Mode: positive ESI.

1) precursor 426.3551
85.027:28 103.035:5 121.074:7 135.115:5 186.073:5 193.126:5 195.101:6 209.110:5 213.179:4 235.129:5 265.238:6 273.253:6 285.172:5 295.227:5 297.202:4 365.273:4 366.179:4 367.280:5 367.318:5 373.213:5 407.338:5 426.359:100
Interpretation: Composition C25H48NO4+; not identified further. This scan alone may not settle the call. RT 377 s.

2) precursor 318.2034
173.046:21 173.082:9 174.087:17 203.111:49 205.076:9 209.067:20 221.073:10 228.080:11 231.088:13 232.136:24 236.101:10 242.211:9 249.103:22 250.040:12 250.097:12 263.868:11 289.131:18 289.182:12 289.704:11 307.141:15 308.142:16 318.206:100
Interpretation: Ion formula probably C19H28NO3+. This scan alone may not settle the call. Much of the strong signal is not assigned to this ion. RT 393 s.

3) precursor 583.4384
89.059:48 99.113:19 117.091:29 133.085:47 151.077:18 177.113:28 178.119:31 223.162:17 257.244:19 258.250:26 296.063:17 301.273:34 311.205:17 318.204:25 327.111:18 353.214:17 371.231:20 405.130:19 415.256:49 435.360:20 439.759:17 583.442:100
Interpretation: [M+H]+ of C30H62O10; a weak lead is Polidocanol, CCCCCCCCCCCCOCCOCCOCCOCCOCCOCCOCCOCCOCCO or something close to it. RT 397 s.

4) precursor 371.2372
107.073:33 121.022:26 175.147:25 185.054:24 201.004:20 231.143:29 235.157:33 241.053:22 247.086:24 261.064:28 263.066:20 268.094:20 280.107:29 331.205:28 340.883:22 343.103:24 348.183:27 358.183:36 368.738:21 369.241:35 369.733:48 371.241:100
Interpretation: Composition C18H36NaO6+; not identified further. This ion alone may not settle the call. Much of the strong signal is not assigned to this ion. RT 391 s.

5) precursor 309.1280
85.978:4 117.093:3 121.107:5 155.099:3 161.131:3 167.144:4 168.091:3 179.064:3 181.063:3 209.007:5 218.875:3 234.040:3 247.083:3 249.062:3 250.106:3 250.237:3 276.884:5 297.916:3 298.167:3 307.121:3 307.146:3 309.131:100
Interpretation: Ion formula probably C14H22NaO6+. This ion alone may not settle the call. RT 379 s.

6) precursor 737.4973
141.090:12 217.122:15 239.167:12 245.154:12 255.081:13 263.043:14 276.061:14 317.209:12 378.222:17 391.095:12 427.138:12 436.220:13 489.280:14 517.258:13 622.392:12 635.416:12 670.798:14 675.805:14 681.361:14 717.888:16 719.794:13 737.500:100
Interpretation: Ion formula probably C36H74NaO13+. This ion alone may not settle the call. RT 396 s.

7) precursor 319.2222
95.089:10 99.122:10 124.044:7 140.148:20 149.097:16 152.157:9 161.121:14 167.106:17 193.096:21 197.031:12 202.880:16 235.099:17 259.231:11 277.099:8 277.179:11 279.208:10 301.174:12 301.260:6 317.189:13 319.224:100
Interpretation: Ion formula probably C18H32NaO3+. This ion alone may not settle the call. RT 384 s.

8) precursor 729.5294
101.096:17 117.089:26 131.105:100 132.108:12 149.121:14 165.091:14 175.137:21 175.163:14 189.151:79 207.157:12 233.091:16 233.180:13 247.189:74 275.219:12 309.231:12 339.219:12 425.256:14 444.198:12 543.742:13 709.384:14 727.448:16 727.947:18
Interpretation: Composition C37H77O13+; not identified further. This scan alone may not settle the call. RT 380 s.

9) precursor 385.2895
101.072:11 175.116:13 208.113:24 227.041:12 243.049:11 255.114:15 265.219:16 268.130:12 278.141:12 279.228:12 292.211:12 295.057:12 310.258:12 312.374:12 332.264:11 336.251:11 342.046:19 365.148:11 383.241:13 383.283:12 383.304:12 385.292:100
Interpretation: Neutral losses: C2H5NO2 to 310.258. By mass alone: 101.072 C4H9N2O+. RT 387 s.

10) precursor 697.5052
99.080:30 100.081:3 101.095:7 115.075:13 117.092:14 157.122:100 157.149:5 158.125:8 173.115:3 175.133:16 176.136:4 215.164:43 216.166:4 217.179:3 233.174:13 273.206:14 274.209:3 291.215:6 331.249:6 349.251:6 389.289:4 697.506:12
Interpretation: Ion formula probably C36H73O12+. Estimated probability 0.71. RT 389 s.
Candidates, with the chance of each: C=CCOCC(C)OCC(C)OCC(C)OCC(C)OCC(C)OCC(C)OCC(C)OCC(C)OCC(C)OCC(C)OCC(C)O as [M+H]+ (in silico): 0.13; PPG (12), CC(O)COC(C)COC(C)COC(C)COC(C)COC(C)COC(C)COC(C)COC(C)COC(C)COC(C)COC(C)CO as [M+H-H2O]+: 0.03; C=CCOC(C)COC(C)COC(C)COC(C)COC(C)COC(C)COC(C)COC(C)COC(C)COC(C)COC(C)CO as [M+H]+ (in silico): 0.03; other: 0.81
Fragment ions: m/z 697.506 precursor; m/z 389.289 C21H41O6+; m/z 349.251 C25H33O+; m/z 331.249 C18H35O5+; m/z 291.215 C15H31O5+; m/z 273.206 C15H29O4+; m/z 233.174 C12H25O4+; m/z 215.164 C12H23O3+; m/z 175.133 C9H19O3+; m/z 157.122 C9H17O2+; m/z 117.092 C6H13O2+; m/z 115.075 C6H11O2+; m/z 101.095 C6H13O+; m/z 99.080 C6H11O+

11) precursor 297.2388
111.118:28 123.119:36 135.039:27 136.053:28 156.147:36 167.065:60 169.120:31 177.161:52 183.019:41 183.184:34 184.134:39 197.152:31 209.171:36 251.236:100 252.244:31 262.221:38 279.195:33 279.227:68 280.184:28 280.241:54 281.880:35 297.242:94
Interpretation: Ion formula probably C18H33O3+. This scan alone may not settle the call. Much of the strong signal is not assigned to this ion. RT 386 s.

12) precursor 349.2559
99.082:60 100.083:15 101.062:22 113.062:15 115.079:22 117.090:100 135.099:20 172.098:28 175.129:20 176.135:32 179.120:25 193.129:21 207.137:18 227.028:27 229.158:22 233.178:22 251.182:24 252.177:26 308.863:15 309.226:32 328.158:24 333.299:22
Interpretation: Composition C18H37O6+; not identified further. This scan alone may not settle the call. Much of the strong signal is not assigned to this ion. RT 392 s.

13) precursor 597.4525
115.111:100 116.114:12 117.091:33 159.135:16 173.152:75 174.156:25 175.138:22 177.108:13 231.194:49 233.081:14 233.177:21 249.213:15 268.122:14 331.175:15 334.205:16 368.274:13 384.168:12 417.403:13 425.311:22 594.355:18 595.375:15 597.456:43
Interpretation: Ion formula probably C31H65O10+. RT 390 s.

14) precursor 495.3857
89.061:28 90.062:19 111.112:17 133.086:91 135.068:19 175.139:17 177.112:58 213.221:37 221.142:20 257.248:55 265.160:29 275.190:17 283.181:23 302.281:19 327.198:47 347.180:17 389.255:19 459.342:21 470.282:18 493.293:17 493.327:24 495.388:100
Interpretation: Ion formula probably C26H55O8+. RT 398 s.

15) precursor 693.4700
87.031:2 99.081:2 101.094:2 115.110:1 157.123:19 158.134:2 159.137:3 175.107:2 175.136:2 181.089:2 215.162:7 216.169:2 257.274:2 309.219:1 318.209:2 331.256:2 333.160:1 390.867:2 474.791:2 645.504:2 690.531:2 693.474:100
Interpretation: Ion formula probably C34H70NaO12+. This ion alone may not settle the call. Estimated probability 0.67. RT 395 s.
Fragment ions: m/z 693.474 precursor; m/z 215.162 C12H23O3+; m/z 159.137 C9H19O2+; m/z 157.123 C9H17O2+; m/z 115.110 C7H15O+; m/z 99.081 C6H11O+

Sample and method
Organism or sample type: Homo sapiens
Mass spectrometer: maXis
Time: Week 4
Method: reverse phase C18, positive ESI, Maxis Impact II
Clinical group: healthy
Material: skin swab, armpit
Study: Lululemon clothes study
